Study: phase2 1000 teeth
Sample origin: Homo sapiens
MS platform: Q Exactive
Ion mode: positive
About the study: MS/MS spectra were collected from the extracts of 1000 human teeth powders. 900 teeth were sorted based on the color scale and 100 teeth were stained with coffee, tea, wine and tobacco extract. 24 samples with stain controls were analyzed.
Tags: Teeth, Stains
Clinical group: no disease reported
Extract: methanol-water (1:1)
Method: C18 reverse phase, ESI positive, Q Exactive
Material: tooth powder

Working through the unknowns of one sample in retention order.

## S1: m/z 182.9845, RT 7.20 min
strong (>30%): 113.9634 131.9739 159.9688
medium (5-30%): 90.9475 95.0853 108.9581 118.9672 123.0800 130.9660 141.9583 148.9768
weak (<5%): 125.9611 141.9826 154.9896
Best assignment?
Likely inorganic or metal-containing ion.

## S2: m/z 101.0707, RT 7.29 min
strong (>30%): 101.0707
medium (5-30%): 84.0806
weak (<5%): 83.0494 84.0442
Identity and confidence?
Likely formula C4H8N2O ([M+H]+, ion C4H9N2O+).

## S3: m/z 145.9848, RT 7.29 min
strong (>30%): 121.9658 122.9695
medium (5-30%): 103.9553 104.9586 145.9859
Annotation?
Likely inorganic or metal-containing ion.
